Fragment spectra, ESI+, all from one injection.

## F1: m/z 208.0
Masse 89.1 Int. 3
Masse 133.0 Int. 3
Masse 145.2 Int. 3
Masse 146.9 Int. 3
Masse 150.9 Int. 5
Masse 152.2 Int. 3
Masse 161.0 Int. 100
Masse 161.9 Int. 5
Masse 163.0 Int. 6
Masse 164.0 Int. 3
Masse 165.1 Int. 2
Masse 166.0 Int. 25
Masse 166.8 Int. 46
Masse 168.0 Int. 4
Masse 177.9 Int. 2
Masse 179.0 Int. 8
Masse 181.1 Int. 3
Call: Reads as inorganic or metal-containing ion. Confidence 0.80. Retention time: 388 s.

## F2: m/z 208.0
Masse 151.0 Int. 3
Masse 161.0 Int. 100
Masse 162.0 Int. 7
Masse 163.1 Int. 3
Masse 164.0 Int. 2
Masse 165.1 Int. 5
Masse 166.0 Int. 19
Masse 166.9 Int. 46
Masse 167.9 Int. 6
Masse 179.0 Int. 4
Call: Reads as inorganic or metal-containing ion. Confidence 0.65. Retention time: 381 s.

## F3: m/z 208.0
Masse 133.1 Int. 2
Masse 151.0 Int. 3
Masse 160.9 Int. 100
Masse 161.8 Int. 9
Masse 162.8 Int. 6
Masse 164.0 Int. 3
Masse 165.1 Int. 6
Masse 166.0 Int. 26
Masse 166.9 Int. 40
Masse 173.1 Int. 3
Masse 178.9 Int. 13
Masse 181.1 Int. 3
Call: Reads as inorganic or metal-containing ion. Confidence 0.80. Retention time: 386 s.

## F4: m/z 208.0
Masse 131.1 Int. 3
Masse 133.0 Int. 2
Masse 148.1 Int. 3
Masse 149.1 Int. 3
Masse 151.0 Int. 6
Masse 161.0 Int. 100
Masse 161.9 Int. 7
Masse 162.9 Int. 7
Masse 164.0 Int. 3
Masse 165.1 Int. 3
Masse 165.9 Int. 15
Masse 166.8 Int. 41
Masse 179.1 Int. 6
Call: Reads as inorganic or metal-containing ion. A better scan would help confirm this. Confidence 0.78. Retention time: 374 s.

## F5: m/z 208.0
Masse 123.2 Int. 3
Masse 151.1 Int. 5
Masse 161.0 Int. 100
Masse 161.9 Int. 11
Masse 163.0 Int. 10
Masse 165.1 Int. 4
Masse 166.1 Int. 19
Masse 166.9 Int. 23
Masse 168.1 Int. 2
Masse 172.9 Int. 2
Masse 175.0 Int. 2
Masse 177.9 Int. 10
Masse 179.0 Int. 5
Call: Reads as inorganic or metal-containing ion. A better scan would help confirm this. Confidence 0.78. Retention time: 379 s.

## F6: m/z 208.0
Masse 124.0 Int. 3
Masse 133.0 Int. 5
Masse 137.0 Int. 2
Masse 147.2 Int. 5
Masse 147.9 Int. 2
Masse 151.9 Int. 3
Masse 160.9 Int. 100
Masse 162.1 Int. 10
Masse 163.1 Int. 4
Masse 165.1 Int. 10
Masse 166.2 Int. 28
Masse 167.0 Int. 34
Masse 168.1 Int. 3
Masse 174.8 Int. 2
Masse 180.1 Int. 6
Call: Reads as inorganic or metal-containing ion. A better scan would help confirm this. Confidence 0.78. Retention time: 397 s.

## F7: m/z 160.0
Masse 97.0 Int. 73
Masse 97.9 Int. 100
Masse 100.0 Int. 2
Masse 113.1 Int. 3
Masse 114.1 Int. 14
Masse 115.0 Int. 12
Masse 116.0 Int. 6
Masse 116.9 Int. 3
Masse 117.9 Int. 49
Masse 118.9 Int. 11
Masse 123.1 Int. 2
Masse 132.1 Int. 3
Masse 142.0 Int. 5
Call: Reads as inorganic or metal-containing ion. A better scan would help confirm this. Confidence 0.78. Retention time: 319 s.

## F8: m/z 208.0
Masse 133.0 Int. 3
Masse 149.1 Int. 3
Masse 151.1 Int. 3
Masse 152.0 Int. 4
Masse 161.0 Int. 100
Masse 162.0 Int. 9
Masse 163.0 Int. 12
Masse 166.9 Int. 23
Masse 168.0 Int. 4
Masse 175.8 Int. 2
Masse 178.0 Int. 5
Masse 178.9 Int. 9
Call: Reads as inorganic or metal-containing ion. A better scan would help confirm this. Confidence 0.78. Retention time: 389 s.

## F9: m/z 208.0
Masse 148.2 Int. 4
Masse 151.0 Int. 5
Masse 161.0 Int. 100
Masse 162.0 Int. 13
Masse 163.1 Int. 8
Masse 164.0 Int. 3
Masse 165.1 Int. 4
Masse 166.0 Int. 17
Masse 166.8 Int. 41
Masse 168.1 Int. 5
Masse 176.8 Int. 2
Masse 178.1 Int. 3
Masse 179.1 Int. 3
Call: Reads as inorganic or metal-containing ion. A better scan would help confirm this. Confidence 0.78. Retention time: 396 s.

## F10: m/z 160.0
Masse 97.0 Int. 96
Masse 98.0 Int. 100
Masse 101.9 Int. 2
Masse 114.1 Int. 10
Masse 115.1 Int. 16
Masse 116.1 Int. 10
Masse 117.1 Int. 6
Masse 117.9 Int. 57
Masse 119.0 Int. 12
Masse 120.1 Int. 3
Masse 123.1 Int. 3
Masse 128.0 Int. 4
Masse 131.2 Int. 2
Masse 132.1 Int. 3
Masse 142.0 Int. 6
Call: Reads as inorganic or metal-containing ion. A better scan would help confirm this. Confidence 0.78. Retention time: 326 s.

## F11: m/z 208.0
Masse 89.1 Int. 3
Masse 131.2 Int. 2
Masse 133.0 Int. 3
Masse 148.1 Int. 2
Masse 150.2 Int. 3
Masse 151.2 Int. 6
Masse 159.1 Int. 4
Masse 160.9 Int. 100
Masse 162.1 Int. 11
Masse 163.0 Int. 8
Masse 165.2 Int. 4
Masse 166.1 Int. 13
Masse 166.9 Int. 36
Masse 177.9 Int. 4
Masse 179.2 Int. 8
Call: Reads as inorganic or metal-containing ion. A better scan would help confirm this. Confidence 0.78. Retention time: 380 s.

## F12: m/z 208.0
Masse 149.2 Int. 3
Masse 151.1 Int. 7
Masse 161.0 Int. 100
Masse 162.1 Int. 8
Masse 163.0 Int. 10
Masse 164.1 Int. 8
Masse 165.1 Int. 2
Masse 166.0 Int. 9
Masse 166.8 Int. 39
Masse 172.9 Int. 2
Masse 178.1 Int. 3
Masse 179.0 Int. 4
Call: Reads as inorganic or metal-containing ion. A better scan would help confirm this. Confidence 0.78. Retention time: 387 s.

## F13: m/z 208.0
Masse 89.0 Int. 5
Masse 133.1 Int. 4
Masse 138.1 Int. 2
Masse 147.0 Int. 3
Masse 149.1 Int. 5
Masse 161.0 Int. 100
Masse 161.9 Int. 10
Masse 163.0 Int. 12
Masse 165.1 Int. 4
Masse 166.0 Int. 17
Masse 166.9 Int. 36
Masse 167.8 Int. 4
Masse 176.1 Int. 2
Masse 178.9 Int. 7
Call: Reads as inorganic or metal-containing ion. A better scan would help confirm this. Confidence 0.78. Retention time: 382 s.

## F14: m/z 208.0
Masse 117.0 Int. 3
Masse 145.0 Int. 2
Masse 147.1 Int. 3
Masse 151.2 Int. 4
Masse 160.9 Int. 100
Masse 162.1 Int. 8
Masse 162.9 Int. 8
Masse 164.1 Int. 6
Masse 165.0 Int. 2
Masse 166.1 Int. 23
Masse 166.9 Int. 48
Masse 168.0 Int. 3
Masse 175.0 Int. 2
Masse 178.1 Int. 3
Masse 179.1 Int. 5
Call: Reads as inorganic or metal-containing ion. A better scan would help confirm this. Confidence 0.78. Retention time: 384 s.

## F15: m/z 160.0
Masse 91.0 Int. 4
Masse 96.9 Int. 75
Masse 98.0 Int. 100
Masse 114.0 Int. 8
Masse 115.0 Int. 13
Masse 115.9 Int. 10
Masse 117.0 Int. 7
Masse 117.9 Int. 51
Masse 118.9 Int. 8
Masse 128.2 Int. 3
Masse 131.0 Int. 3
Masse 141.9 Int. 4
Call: Reads as inorganic or metal-containing ion. Confidence 0.80. Retention time: 322 s.

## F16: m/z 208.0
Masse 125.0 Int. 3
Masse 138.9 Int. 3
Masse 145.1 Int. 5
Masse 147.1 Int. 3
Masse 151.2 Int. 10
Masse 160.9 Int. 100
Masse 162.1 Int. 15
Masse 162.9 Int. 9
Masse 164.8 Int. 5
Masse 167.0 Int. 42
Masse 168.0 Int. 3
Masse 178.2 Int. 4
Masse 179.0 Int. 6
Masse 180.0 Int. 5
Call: Reads as inorganic or metal-containing ion. A better scan would help confirm this. Confidence 0.78. Retention time: 375 s.

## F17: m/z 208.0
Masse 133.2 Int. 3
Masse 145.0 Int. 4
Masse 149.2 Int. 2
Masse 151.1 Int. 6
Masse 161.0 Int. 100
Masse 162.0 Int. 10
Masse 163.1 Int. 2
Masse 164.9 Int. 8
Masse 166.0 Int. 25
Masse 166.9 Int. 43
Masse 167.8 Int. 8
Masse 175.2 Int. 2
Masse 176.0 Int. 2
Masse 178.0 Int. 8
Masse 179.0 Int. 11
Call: Reads as inorganic or metal-containing ion. A better scan would help confirm this. Confidence 0.78. Retention time: 393 s.

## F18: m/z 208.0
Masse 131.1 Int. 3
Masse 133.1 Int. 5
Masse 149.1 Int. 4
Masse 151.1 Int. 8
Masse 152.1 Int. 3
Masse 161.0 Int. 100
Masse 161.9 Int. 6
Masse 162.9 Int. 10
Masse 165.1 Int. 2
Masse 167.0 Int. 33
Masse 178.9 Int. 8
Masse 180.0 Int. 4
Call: Reads as inorganic or metal-containing ion. A better scan would help confirm this. Confidence 0.78. Retention time: 378 s.

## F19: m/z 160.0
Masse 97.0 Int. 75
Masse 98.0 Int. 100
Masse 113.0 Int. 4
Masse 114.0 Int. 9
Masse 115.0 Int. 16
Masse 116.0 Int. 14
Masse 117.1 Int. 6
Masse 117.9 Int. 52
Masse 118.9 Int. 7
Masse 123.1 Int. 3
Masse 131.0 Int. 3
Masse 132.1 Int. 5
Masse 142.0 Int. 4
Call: Reads as inorganic or metal-containing ion. A better scan would help confirm this. Confidence 0.78. Retention time: 331 s.

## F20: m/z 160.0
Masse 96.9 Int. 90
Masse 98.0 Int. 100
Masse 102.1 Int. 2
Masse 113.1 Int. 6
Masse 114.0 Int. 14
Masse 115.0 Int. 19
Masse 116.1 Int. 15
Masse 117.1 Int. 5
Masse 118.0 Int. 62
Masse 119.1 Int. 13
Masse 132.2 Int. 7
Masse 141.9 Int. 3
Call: Reads as inorganic or metal-containing ion. A better scan would help confirm this. Confidence 0.78. Retention time: 317 s.

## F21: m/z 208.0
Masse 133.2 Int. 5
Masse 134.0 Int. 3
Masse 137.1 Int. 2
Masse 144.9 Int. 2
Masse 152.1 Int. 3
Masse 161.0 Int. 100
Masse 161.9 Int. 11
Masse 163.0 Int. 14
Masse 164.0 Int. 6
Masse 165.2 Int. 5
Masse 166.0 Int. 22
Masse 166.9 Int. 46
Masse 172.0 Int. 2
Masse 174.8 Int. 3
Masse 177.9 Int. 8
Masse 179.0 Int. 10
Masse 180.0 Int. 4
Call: Reads as inorganic or metal-containing ion. A better scan would help confirm this. Confidence 0.78. Retention time: 391 s.

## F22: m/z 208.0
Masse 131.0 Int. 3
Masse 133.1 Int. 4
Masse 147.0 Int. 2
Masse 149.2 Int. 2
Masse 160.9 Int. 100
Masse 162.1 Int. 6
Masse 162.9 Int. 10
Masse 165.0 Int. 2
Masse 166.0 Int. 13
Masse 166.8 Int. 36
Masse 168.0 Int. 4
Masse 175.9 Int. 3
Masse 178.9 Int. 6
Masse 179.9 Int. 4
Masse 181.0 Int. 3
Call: Reads as inorganic or metal-containing ion. Confidence 0.65. Retention time: 365 s.

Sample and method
Sample origin: Thalassiosira pseudonana
MS platform: Thermo Scientific LTQ FT Ultra
Preparation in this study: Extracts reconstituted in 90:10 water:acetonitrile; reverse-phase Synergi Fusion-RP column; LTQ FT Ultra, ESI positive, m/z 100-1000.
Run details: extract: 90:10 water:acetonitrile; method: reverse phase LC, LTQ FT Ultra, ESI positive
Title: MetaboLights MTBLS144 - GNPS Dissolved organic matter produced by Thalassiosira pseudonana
Tags: Thalassiosira pseudonana
Repository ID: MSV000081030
